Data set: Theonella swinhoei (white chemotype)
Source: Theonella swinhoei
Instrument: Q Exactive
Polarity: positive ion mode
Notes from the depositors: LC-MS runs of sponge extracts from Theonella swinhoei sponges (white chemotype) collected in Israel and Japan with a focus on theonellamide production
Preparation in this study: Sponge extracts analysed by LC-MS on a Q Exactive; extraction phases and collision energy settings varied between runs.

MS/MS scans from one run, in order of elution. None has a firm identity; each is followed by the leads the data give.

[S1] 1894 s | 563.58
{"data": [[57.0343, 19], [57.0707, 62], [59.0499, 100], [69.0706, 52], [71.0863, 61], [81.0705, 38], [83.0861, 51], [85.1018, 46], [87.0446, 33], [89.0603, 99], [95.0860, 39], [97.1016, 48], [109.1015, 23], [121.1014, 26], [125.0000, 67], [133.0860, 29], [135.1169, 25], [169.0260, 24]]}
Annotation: Small ions: 135.1169 C10H15+, 121.1014 C9H13+, 109.1015 C8H13+, 97.1016 C7H13+, 95.0860 C7H11+, 89.0603 C4H9O2+, 87.0446 C4H7O2+, 85.1018 C6H13+, 83.0861 C6H11+, 81.0705 C6H9+, 71.0863 C5H11+, 69.0706 C5H9+, 59.0499 C3H7O+, 57.0707 C4H9+, 57.0343 C3H5O+.

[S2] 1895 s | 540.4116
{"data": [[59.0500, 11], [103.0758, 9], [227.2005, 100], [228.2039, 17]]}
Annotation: Small ions: 103.0758 C5H11O2+, 59.0500 C3H7O+.

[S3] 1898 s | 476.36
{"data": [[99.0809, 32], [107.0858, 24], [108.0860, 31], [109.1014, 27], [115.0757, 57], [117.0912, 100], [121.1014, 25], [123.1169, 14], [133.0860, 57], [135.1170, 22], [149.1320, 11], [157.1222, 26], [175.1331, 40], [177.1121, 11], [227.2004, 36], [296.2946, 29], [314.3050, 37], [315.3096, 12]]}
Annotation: Small ions: 135.1170 C10H15+, 123.1169 C9H15+, 121.1014 C9H13+, 115.0757 C6H11O2+, 109.1014 C8H13+, 107.0858 C8H11+, 99.0809 C6H11O+.

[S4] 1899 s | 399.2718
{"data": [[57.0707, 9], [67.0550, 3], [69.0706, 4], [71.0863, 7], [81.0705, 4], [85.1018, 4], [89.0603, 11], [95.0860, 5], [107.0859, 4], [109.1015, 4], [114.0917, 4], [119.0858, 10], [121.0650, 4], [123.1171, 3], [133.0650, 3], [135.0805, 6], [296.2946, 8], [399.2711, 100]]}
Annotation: Small ions: 123.1171 C9H15+, 119.0858 C9H11+, 114.0917 C6H12NO+, 109.1015 C8H13+, 107.0859 C8H11+, 95.0860 C7H11+, 89.0603 C4H9O2+, 85.1018 C6H13+, 81.0705 C6H9+, 71.0863 C5H11+, 69.0706 C5H9+, 67.0550 C5H7+, 57.0707 C4H9+.

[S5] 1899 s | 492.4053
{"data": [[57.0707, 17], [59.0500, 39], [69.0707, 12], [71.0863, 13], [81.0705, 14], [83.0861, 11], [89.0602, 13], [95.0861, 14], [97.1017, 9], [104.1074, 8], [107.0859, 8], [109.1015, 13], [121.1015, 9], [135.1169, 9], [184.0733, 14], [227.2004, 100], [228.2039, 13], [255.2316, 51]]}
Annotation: Small ions: 135.1169 C10H15+, 121.1015 C9H13+, 109.1015 C8H13+, 107.0859 C8H11+, 104.1074 C5H14NO+, 97.1017 C7H13+, 95.0861 C7H11+, 89.0602 C4H9O2+, 83.0861 C6H11+, 81.0705 C6H9+, 71.0863 C5H11+, 69.0707 C5H9+, 59.0500 C3H7O+, 57.0707 C4H9+.

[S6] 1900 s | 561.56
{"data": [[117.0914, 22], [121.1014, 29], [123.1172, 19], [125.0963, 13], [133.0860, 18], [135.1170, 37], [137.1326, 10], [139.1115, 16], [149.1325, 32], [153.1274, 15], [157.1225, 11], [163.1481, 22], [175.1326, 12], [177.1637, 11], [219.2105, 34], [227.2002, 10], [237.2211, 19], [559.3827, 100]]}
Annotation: Small ions: 149.1325 C11H17+, 137.1326 C10H17+, 135.1170 C10H15+, 123.1172 C9H15+, 121.1014 C9H13+, 117.0914 C6H13O2+.

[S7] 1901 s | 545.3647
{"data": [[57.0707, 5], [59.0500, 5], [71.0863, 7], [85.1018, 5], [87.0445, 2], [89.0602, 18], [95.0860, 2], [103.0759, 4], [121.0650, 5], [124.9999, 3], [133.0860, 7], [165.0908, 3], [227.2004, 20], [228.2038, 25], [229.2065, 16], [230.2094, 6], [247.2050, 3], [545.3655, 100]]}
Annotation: Small ions: 103.0759 C5H11O2+, 95.0860 C7H11+, 89.0602 C4H9O2+, 87.0445 C4H7O2+, 85.1018 C6H13+, 71.0863 C5H11+, 59.0500 C3H7O+, 57.0707 C4H9+.

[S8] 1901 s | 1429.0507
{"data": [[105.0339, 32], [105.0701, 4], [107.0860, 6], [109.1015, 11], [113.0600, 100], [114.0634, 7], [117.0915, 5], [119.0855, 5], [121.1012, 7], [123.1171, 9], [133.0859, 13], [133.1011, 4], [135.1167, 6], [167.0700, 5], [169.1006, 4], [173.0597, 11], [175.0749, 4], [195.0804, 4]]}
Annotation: Small ions: 135.1167 C10H15+, 123.1171 C9H15+, 121.1012 C9H13+, 117.0915 C6H13O2+, 113.0600 C6H9O2+, 109.1015 C8H13+, 107.0860 C8H11+.

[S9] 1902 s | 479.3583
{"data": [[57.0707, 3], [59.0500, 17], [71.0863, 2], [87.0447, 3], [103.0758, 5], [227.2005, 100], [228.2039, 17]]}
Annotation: Small ions: 103.0758 C5H11O2+, 59.0500 C3H7O+.

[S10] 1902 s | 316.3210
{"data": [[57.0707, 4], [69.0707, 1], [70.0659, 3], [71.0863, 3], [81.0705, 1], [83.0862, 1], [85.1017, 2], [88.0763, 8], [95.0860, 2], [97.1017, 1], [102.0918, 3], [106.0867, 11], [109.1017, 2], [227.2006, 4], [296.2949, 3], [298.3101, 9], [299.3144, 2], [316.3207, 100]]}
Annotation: Small ions: 109.1017 C8H13+, 106.0867 C4H12NO2+, 102.0918 C5H12NO+, 97.1017 C7H13+, 95.0860 C7H11+, 88.0763 C4H10NO+, 85.1017 C6H13+, 83.0862 C6H11+, 81.0705 C6H9+, 71.0863 C5H11+, 70.0659 C4H8N+, 69.0707 C5H9+, 57.0707 C4H9+.

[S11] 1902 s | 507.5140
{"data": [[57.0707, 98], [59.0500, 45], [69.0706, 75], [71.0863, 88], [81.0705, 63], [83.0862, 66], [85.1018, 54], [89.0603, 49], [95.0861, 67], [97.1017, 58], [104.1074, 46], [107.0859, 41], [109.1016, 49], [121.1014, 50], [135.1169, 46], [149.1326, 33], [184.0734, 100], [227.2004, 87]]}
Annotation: Small ions: 149.1326 C11H17+, 135.1169 C10H15+, 121.1014 C9H13+, 109.1016 C8H13+, 107.0859 C8H11+, 104.1074 C5H14NO+, 97.1017 C7H13+, 95.0861 C7H11+, 89.0603 C4H9O2+, 85.1018 C6H13+, 83.0862 C6H11+, 81.0705 C6H9+, 71.0863 C5H11+, 69.0706 C5H9+, 59.0500 C3H7O+, 57.0707 C4H9+.

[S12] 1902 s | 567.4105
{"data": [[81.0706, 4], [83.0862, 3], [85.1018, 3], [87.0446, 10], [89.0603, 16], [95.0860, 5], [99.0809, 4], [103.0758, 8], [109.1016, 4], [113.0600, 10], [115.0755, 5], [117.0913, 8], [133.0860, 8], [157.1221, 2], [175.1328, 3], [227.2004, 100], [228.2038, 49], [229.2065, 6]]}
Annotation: Small ions: 117.0913 C6H13O2+, 113.0600 C6H9O2+, 103.0758 C5H11O2+, 89.0603 C4H9O2+, 87.0446 C4H7O2+.

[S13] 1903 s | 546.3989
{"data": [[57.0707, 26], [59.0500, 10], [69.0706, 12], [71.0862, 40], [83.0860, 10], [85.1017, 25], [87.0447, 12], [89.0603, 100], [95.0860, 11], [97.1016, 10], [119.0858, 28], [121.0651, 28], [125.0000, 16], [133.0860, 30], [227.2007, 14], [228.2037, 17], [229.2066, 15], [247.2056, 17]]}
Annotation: Small ions: 121.0651 C8H9O+, 119.0858 C9H11+, 97.1016 C7H13+, 95.0860 C7H11+, 89.0603 C4H9O2+, 87.0447 C4H7O2+, 85.1017 C6H13+, 83.0860 C6H11+, 71.0862 C5H11+, 69.0706 C5H9+, 59.0500 C3H7O+, 57.0707 C4H9+.

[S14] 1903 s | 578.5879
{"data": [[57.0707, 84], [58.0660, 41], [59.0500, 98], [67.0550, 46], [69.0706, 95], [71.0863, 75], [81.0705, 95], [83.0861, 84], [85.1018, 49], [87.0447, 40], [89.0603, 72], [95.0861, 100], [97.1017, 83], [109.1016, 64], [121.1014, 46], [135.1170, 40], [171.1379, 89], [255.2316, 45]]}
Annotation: Small ions: 135.1170 C10H15+, 121.1014 C9H13+, 109.1016 C8H13+, 97.1017 C7H13+, 95.0861 C7H11+, 89.0603 C4H9O2+, 87.0447 C4H7O2+, 85.1018 C6H13+, 83.0861 C6H11+, 81.0705 C6H9+, 71.0863 C5H11+, 69.0706 C5H9+, 67.0550 C5H7+, 59.0500 C3H7O+, 58.0660 C3H8N+, 57.0707 C4H9+.

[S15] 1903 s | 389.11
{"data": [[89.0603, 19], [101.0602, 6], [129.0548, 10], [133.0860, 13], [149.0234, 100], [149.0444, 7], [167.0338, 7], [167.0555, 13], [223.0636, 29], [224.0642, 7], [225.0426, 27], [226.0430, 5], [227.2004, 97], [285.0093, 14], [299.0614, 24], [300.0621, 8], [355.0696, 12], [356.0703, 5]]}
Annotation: Small ions: 101.0602 C5H9O2+, 89.0603 C4H9O2+.

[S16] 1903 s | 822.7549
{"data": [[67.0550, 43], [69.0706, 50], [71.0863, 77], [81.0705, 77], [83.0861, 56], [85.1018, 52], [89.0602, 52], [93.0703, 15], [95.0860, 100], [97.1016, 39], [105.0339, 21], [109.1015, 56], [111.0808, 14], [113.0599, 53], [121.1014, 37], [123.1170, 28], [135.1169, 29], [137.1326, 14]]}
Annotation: Small ions: 137.1326 C10H17+, 135.1169 C10H15+, 123.1170 C9H15+, 121.1014 C9H13+, 113.0599 C6H9O2+, 111.0808 C7H11O+, 109.1015 C8H13+, 97.1016 C7H13+, 95.0860 C7H11+, 93.0703 C7H9+, 89.0602 C4H9O2+, 85.1018 C6H13+, 83.0861 C6H11+, 81.0705 C6H9+, 71.0863 C5H11+, 69.0706 C5H9+, 67.0550 C5H7+.

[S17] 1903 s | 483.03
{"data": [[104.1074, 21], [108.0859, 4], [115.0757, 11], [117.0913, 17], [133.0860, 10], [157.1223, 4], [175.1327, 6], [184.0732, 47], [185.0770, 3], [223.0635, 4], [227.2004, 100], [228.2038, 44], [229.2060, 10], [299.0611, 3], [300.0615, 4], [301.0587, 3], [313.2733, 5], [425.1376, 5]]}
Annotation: Small ions: 117.0913 C6H13O2+, 115.0757 C6H11O2+, 104.1074 C5H14NO+.

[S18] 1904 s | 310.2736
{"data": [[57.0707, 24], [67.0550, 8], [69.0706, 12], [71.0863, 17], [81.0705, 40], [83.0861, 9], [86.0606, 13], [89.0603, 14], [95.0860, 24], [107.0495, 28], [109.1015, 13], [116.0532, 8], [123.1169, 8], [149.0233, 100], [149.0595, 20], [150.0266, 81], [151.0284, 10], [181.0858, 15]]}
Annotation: Small ions: 123.1169 C9H15+, 109.1015 C8H13+, 107.0495 C7H7O+, 95.0860 C7H11+, 89.0603 C4H9O2+, 86.0606 C4H8NO+, 83.0861 C6H11+, 81.0705 C6H9+, 71.0863 C5H11+, 69.0706 C5H9+, 67.0550 C5H7+, 57.0707 C4H9+.

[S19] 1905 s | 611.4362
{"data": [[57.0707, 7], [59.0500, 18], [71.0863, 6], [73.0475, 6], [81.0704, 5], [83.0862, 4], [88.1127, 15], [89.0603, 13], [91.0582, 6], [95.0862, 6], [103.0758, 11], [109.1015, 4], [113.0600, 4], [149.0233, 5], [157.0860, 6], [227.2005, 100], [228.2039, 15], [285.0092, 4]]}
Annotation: Small ions: 103.0758 C5H11O2+, 95.0862 C7H11+, 89.0603 C4H9O2+, 88.1127 C5H14N+, 71.0863 C5H11+, 59.0500 C3H7O+, 57.0707 C4H9+.

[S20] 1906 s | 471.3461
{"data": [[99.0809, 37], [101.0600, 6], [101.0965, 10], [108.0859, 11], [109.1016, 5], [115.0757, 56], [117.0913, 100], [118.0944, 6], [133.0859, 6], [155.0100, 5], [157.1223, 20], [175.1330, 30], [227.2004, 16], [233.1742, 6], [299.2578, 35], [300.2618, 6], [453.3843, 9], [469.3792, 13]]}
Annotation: Small ions: 117.0913 C6H13O2+, 115.0757 C6H11O2+, 109.1016 C8H13+, 101.0965 C6H13O+, 101.0600 C5H9O2+, 99.0809 C6H11O+.

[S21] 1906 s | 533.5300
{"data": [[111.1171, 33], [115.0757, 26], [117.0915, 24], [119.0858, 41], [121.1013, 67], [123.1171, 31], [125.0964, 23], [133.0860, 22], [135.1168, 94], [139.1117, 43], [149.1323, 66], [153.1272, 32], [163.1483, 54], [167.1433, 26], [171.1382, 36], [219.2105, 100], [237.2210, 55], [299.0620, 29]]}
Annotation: Small ions: 163.1483 C12H19+, 135.1168 C10H15+, 125.0964 C8H13O+, 123.1171 C9H15+, 121.1013 C9H13+, 119.0858 C9H11+, 117.0915 C6H13O2+, 115.0757 C6H11O2+, 111.1171 C8H15+.

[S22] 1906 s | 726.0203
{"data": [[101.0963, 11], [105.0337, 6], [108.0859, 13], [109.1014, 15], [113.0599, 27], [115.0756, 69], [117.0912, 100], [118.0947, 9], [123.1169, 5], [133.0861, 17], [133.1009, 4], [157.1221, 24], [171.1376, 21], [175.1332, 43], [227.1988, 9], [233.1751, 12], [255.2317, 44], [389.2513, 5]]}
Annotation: Small ions: 123.1169 C9H15+, 115.0756 C6H11O2+, 113.0599 C6H9O2+, 109.1014 C8H13+, 101.0963 C6H13O+.

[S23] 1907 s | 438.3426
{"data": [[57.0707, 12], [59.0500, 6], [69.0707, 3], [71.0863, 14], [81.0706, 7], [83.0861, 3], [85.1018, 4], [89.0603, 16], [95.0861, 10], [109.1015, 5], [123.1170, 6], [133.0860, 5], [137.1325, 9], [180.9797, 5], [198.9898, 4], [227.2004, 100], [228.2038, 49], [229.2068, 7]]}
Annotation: Small ions: 137.1325 C10H17+, 123.1170 C9H15+, 109.1015 C8H13+, 95.0861 C7H11+, 89.0603 C4H9O2+, 81.0706 C6H9+, 71.0863 C5H11+, 59.0500 C3H7O+, 57.0707 C4H9+.

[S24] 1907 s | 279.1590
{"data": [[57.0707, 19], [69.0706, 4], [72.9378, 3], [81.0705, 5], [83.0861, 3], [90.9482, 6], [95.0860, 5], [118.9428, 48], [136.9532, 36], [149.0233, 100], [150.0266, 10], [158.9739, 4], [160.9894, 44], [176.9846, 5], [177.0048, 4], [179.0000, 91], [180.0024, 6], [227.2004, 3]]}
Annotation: Small ions: 95.0860 C7H11+, 57.0707 C4H9+.

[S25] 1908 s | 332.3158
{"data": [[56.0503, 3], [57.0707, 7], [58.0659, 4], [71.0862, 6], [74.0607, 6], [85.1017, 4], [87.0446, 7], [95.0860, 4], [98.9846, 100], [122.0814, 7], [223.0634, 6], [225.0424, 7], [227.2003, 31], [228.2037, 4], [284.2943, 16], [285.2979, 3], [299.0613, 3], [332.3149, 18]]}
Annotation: Small ions: 122.0814 C4H12NO3+, 87.0446 C4H7O2+, 74.0607 C3H8NO+, 71.0862 C5H11+, 57.0707 C4H9+.
